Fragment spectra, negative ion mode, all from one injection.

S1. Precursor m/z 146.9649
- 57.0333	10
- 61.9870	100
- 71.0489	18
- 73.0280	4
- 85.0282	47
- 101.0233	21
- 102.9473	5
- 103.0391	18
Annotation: Reads as inorganic or metal-containing ion. A better scan would help confirm this. Confidence 0.69. The spectrum may be mixed. Elutes at 240 s. Energy setting: 30.

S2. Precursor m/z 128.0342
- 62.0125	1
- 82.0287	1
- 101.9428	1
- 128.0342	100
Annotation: Best ion formula, uncertain: C5H6NO3-. A better scan would help confirm this. Elutes at 240 s. Energy setting: 30.

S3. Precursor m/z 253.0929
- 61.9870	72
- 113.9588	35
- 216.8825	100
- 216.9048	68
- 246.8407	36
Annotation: Best ion formula, uncertain: C9H17O8-. A better scan would help confirm this. Much of the strong signal is not assigned to this ion. Elutes at 240 s. Energy setting: 30.

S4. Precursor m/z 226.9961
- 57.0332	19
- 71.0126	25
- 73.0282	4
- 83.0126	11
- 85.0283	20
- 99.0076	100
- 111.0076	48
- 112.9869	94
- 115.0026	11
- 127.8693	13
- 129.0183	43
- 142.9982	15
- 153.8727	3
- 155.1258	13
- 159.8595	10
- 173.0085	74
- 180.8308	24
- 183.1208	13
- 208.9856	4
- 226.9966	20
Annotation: C6H8ClO7-; most likely C6H9ClO7 as [M-H]-. No structure assigned. Confidence 0.80. Elutes at 241 s. Energy setting: 30.
Ranked candidates: O=C1OC(C(O)CO)C2(O)OC12O as [M+Cl]-, p=0.08; 5-[(1S)-1,2-dihydroxyethyl]-4-hydroperoxyoxolane-2,3-dione, O=C1OC(C(O)CO)C(OO)C1=O as [M+Cl]-, p=0.07; 5-[(1S)-1,2-dihydroxyethyl]-3,3-dihydroxyoxolane-2,4-dione, O=C1OC(C(O)CO)C(=O)C1(O)O as [M+Cl]-, p=0.06; O=C(O)C(O)C(O)C(Cl)C(O)C(=O)O as [M-H]- (in silico), p=0.04; not listed, p=0.75
Peak assignments: 57.0332 C3H5O-; 71.0126 C3H3O2-; 83.0126 C4H3O2-; 85.0283 C4H5O2-; 99.0076 C4H3O3-; 111.0076 C5H3O3-; 112.9869 C4HO4-; 115.0026 C4H3O4-; 129.0183 C5H5O4- loss of CH3ClO3; 142.9982 C5H3O5- loss of CH5ClO2; 173.0085 C6H5O6- loss of H3ClO; 226.9966 C6H8ClO7- precursor

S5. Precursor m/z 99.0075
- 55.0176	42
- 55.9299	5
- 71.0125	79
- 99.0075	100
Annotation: C4H3O3-; most likely C4H4O3 as [M-H]-. No structure assigned. Confidence 0.89. Elutes at 241 s. Energy setting: 30.
Ranked candidates for C4H4O3 [M-H]-: Succinic anhydride, O=C1CCC(=O)O1, p=0.15; not listed, p=0.85
Peak assignments: 55.0176 C3H3O- loss of CO2; 71.0125 C3H3O2- loss of CO; 99.0075 C4H3O3- precursor

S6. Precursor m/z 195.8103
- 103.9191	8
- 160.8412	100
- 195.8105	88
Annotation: Reads as inorganic or metal-containing ion. Confidence 0.80. Elutes at 242 s. Energy setting: 30.

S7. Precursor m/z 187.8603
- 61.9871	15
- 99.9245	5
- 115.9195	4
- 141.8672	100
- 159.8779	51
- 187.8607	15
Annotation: Reads as inorganic or metal-containing ion. Confidence 0.80. Elutes at 242 s. Energy setting: 30.

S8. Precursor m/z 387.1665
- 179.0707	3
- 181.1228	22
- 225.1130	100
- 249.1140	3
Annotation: C18H27O9-; most likely C18H28O9 as [M-H]-. No structure assigned. Elutes at 242 s. Energy setting: 30.

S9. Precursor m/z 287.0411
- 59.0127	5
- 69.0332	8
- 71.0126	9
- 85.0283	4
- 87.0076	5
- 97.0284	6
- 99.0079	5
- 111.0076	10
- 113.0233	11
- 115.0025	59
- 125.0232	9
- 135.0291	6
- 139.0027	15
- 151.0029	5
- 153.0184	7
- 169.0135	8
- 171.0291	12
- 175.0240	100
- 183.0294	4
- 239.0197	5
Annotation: Best ion formula, uncertain: C11H11O9-. Confidence 0.76. Elutes at 243 s. Energy setting: 30.
Peak assignments: 59.0127 C2H3O2-; 69.0332 C4H5O-; 71.0126 C3H3O2-; 87.0076 C3H3O3-; 97.0284 C5H5O2-; 99.0079 C4H3O3-; 111.0076 C5H3O3-; 113.0233 C5H5O3-; 115.0025 C4H3O4-; 125.0232 C6H5O3-; 135.0291 C4H7O5-; 153.0184 C7H5O4-; 169.0135 C7H5O5-; 171.0291 C7H7O5-; 175.0240 C6H7O6-; 183.0294 C8H7O5-

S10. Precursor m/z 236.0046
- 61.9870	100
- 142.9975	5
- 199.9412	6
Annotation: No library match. Formula candidates: C6H6NO9- (84% of fragment height); C7H10NO4S2- (84% of fragment height). Elutes at 243 s. Energy setting: 30.

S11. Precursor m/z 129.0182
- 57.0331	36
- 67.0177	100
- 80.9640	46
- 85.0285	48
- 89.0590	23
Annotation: Best ion formula, uncertain: C5H5O4-. Confidence 0.78. Elutes at 243 s. Energy setting: 30.
Peak assignments: 57.0331 C3H5O- loss of C2O3; 67.0177 C4H3O- loss of CH2O3; 85.0285 C4H5O2- loss of CO2

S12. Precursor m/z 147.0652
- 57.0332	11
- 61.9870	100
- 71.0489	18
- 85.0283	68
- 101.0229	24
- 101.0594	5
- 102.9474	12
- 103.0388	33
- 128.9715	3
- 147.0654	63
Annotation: Ion formula C6H11O4-; adduct and structure open. Confidence 1.00. Elutes at 244 s. Energy setting: 30.
Peak assignments: 57.0332 C3H5O- loss of C3H6O3; 71.0489 C4H7O- loss of C2H4O3; 85.0283 C4H5O2- loss of C2H6O2; 101.0229 C4H5O3- loss of C2H6O; 101.0594 C5H9O2- loss of CH2O2; 103.0388 C4H7O3- loss of C2H4O; 147.0654 C6H11O4- precursor

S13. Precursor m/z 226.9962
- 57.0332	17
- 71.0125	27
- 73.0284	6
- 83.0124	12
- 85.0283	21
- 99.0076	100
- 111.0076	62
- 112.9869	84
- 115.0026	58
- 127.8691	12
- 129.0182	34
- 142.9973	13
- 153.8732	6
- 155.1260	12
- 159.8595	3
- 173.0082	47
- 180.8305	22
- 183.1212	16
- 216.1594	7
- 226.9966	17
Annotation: C6H8ClO7-; most likely C6H9ClO7 as [M-H]-. No structure assigned. Confidence 0.78. Elutes at 244 s. Energy setting: 30.
Ranked candidates: O=C1OC(C(O)CO)C2(O)OC12O as [M+Cl]-, p=0.08; 5-[(1S)-1,2-dihydroxyethyl]-4-hydroperoxyoxolane-2,3-dione, O=C1OC(C(O)CO)C(OO)C1=O as [M+Cl]-, p=0.07; 5-[(1S)-1,2-dihydroxyethyl]-3,3-dihydroxyoxolane-2,4-dione, O=C1OC(C(O)CO)C(=O)C1(O)O as [M+Cl]-, p=0.06; O=C(O)C(O)C(O)C(Cl)C(O)C(=O)O as [M-H]- (in silico), p=0.04; not listed, p=0.75
Peak assignments: 57.0332 C3H5O-; 71.0125 C3H3O2-; 73.0284 C3H5O2-; 83.0124 C4H3O2-; 85.0283 C4H5O2-; 99.0076 C4H3O3-; 111.0076 C5H3O3-; 112.9869 C4HO4-; 115.0026 C4H3O4-; 129.0182 C5H5O4- loss of CH3ClO3; 142.9973 C5H3O5- loss of CH5ClO2; 173.0082 C6H5O6- loss of H3ClO; 226.9966 C6H8ClO7- precursor

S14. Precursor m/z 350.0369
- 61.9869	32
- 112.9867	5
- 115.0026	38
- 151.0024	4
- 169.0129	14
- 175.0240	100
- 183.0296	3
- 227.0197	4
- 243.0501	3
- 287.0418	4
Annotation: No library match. Formula candidates: C12H16NO7S2- (93% of fragment height); C10H13N3O9P- (97% of fragment height). By mass alone: 115.0026 C4H3O4-. Elutes at 244 s. Energy setting: 30.

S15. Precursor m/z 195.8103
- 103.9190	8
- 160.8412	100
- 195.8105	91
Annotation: Reads as inorganic or metal-containing ion. Confidence 0.80. Elutes at 245 s. Energy setting: 30.

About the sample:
Organism or sample type: Arabidopsis thaliana
MS platform: Thermo Q Exactive HF hybrid Orbitrap
Method: HILIC amide, negative mode
Material: plant tissue
Project: Arabidopsis Nit1 knockout metabolomics
